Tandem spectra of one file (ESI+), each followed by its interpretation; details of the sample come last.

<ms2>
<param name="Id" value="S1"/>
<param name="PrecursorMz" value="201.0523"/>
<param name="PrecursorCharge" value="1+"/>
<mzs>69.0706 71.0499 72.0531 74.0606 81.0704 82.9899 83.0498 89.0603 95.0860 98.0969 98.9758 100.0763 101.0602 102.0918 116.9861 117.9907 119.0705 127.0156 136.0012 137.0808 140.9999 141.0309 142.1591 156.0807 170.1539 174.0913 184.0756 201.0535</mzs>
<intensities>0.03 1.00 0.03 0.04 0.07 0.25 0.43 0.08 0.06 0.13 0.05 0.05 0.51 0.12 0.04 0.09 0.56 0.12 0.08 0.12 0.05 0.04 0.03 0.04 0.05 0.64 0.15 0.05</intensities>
<label>"" "C4H7O+" "" "" "" "H4O3P+" "C5H7O+" "C4H9O2+" "" "" "" "" "C5H9O2+ loss of H5O4P" "" "" "" "C5H11O3+ loss of H3O3P" "C2H8O4P+ loss of C3H6O2" "" "" "" "C3H10O4P+ loss of C2H4O2" "" "" "" "" "" "precursor"</label>
</ms2>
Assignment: [M+H]+ of C5H13O6P; best candidate, uncertain: OCC(CO)(CO)COP(O)O. tR 0.8 min.
Ranked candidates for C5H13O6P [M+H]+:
  OCC(CO)(CO)COP(O)O: 68%
  none of these: 32%

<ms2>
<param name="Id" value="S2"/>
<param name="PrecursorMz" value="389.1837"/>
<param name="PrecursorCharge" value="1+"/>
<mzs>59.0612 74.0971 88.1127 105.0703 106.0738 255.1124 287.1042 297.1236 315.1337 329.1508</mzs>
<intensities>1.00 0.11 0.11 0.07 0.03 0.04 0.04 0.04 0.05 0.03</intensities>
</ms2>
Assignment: Low-mass fragments fit 105.0703 C8H9+, 88.1127 C5H14N+, 74.0971 C4H12N+, 59.0612 C2H7N2+. No confident formula. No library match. tR 0.8 min.

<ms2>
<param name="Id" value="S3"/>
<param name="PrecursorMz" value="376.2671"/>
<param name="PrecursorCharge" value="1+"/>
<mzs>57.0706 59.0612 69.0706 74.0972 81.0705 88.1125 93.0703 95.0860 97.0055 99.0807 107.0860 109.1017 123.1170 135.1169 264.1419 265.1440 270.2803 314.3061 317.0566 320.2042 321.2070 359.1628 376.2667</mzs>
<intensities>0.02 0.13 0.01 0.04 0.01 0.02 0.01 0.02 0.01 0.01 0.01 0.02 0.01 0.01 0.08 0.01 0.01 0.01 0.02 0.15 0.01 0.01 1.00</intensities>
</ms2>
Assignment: The ion is C17H39NNaO6+. Another ion of the same compound would help confirm this. tR 1.0 min.

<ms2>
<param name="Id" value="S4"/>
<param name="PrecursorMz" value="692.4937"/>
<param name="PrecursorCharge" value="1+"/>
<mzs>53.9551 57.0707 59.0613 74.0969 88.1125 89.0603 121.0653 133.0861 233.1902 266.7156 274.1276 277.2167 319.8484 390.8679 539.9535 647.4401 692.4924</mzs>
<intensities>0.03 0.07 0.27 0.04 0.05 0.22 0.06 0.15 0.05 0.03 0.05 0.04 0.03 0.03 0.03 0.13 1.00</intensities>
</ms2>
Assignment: Mass differences fit C2H7N to 647.4401. Low-mass fragments fit 89.0603 C4H9O2+, 88.1125 C5H14N+, 74.0969 C4H12N+, 59.0613 C2H7N2+, 57.0707 C4H9+. Possible markers: 89.0603 (polyethylene glycol unit). No confident formula. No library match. tR 1.2 min.

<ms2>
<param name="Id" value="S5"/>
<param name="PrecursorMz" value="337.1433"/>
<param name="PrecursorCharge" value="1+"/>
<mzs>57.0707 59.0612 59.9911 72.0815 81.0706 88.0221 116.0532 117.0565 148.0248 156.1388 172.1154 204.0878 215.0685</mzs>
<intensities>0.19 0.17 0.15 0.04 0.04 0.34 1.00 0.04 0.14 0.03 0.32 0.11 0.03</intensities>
<label>"C4H9+" "C2H7N2+" "CH2NS+" "" "" "C3H6NS+" "C5H10NS+" "" "C5H10NS2+" "" "C9H18NS+" "C9H18NS2+" ""</label>
</ms2>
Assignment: Best ion formula, uncertain: C14H29N2OS3+. tR 1.4 min.

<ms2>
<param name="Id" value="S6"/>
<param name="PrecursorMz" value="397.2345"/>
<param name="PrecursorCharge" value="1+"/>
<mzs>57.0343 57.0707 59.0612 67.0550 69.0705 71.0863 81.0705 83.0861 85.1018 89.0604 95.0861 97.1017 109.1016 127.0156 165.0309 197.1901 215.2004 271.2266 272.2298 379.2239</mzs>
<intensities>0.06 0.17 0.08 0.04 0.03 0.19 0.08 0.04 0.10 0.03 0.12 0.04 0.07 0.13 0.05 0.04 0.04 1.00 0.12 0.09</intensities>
<label>"C3H5O+" "C4H9+" "" "C5H7+" "" "C5H11+" "C6H9+" "" "C6H13+" "" "C7H11+" "C7H13+" "C8H13+" "C2H8O4P+" "C5H10O4P+" "" "C13H27O2+" "C16H31O3+" "" "C18H36O6P+ loss of H2O"</label>
</ms2>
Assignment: Ion C18H38O7P+, likely [M+H]+ of C18H37O7P; structure open. tR 1.5 min.
Ranked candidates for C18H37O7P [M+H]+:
  CCCCCCCCCCCCC(=O)OCC(O)COP(=O)(OC)OC (in silico): 8%
  CCCCCCCCCCCCC(=O)OCC(O)COP(=O)(O)OCC (in silico): 5%
  none of these: 87%

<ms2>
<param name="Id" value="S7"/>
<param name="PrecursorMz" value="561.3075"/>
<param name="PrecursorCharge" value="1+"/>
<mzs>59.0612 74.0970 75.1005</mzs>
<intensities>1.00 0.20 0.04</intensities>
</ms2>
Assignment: Low-mass fragments fit 74.0970 C4H12N+, 59.0612 C2H7N2+. No confident formula. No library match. tR 1.5 min.

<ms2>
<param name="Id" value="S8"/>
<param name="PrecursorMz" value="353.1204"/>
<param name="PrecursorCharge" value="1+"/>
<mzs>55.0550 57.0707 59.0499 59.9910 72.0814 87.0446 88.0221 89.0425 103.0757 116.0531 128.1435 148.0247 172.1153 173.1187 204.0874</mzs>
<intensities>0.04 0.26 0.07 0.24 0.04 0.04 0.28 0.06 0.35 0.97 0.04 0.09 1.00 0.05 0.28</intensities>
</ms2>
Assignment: Low-mass fragments fit 59.0499 C3H7O+, 57.0707 C4H9+. No confident formula. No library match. tR 1.5 min.

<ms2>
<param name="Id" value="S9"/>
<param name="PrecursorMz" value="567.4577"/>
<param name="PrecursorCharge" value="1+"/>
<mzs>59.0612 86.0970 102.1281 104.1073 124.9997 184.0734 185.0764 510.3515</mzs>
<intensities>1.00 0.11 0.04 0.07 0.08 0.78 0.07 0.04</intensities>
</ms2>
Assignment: Low-mass fragments fit 104.1073 C5H14NO+, 86.0970 C5H12N+, 59.0612 C2H7N2+. No confident formula. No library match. tR 1.8 min.

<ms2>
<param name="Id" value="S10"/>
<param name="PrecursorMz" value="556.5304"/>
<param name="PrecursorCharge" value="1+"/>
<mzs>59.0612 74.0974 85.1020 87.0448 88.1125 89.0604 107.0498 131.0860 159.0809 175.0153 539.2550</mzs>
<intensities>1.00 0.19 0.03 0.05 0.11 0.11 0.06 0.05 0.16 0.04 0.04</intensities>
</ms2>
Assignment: Low-mass fragments fit 107.0498 C7H7O+, 89.0604 C4H9O2+, 88.1125 C5H14N+, 87.0448 C4H7O2+, 74.0974 C4H12N+, 59.0612 C2H7N2+. No confident formula. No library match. tR 2.1 min.

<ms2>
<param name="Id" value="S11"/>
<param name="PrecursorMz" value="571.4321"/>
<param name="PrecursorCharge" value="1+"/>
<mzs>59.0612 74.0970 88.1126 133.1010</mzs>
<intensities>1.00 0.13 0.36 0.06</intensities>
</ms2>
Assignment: Low-mass fragments fit 133.1010 C10H13+, 88.1126 C5H14N+, 74.0970 C4H12N+, 59.0612 C2H7N2+. Formula candidates: C31H59N2O7+ (score 0.19, explains 76%). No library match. tR 2.8 min.

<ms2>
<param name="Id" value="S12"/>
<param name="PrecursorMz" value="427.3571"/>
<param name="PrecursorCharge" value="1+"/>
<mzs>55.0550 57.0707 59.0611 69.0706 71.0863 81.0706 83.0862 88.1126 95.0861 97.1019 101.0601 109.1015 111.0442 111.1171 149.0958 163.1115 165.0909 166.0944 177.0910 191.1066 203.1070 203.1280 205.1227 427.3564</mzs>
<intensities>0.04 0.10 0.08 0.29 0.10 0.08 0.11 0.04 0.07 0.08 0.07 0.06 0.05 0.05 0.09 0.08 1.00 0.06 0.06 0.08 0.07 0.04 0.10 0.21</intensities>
<label>"C4H7+" "C4H9+" "" "C5H9+" "C5H11+" "C6H9+" "C6H11+" "" "C7H11+" "C7H13+" "C5H9O2+" "C8H13+" "C6H7O2+" "C8H15+" "C10H13O+" "C11H15O+" "C10H13O2+" "" "C11H13O2+" "C12H15O2+" "C13H15O2+" "" "C13H17O2+" "precursor"</label>
</ms2>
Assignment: Ion C29H47O2+, likely [M+H]+ of C29H46O2; structure open. Likely class: Prenol lipids. tR 4.5 min.
Ranked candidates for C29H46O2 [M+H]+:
  CC(C)=CCCC(C)=CCCC(C)CCCC1(C)CCc2c(C)c(O)c(C)c(C)c2O1: 49%
  none of these: 51%

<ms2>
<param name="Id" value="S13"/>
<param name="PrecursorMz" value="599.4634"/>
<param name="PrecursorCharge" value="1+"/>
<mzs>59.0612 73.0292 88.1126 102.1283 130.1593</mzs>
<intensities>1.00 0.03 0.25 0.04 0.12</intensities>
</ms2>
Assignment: Low-mass fragments fit 130.1593 C8H20N+, 88.1126 C5H14N+, 59.0612 C2H7N2+. Formula candidates: C33H63N2O7+ (score 0.21, explains 88%). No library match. tR 4.6 min.

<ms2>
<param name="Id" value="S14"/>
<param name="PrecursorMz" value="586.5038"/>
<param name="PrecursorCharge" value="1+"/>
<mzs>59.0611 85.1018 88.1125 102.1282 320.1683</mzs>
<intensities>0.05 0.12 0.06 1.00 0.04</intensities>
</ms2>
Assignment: Low-mass fragments fit 102.1282 C6H16N+, 88.1125 C5H14N+, 85.1018 C6H13+, 59.0611 C2H7N2+. No confident formula. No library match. tR 5.2 min.

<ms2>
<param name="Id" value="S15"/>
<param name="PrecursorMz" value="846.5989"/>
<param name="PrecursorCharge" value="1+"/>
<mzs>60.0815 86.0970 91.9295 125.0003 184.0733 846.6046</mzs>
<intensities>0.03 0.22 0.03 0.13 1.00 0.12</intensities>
<label>"" "C5H12N+" "" "C2H6O4P+" "C5H15NO4P+" "precursor"</label>
</ms2>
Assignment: Best ion formula, uncertain: C49H85NO8P+. tR 5.9 min.

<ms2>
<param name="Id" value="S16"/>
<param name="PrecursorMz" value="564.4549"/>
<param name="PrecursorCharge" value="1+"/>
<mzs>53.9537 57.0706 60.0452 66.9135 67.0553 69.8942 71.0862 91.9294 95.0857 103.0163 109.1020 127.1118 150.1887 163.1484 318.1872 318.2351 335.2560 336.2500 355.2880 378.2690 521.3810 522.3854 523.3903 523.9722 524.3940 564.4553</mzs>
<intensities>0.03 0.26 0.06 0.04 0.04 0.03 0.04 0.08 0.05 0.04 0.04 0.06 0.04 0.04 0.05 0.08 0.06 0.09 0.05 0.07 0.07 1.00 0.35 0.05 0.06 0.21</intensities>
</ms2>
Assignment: Low-mass fragments fit 95.0857 C7H11+, 60.0452 C2H6NO+, 57.0706 C4H9+. No confident formula. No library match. tR 5.9 min.

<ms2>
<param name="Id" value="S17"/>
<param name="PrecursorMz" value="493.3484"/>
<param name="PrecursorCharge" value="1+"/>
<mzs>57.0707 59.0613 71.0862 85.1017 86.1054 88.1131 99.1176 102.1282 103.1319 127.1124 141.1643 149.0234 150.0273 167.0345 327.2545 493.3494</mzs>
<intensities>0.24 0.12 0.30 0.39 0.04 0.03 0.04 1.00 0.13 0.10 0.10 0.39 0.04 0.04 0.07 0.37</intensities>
<label>"C4H9+" "" "C5H11+" "C6H13+" "" "" "" "" "" "C8H15O+" "C10H21+" "C8H5O3+" "" "" "C19H35O4+" "precursor"</label>
</ms2>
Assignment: The ion is C27H50NaO6+. tR 6.2 min.

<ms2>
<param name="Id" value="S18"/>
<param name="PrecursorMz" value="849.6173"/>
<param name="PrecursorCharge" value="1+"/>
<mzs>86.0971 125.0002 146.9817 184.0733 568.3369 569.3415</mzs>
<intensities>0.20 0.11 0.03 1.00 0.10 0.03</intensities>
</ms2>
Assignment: Best ion formula, uncertain: C49H87NO8P+. tR 7.5 min.

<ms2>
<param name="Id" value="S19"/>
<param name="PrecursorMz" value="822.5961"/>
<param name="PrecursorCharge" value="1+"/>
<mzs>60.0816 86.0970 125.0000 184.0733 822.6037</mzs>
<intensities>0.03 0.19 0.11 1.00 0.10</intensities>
<label>"" "C5H12N+" "" "" "precursor"</label>
</ms2>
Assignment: Best ion formula, uncertain: C45H86NNaO8P+. Another ion of the same compound would help confirm this. tR 8.0 min.

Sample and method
Sample origin: Homo sapiens
Preparation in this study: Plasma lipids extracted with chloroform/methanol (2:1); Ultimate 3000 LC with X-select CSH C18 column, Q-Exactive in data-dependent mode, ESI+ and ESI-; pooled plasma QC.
Material: plasma
Extract: chloroform/methanol (2:1)
Project: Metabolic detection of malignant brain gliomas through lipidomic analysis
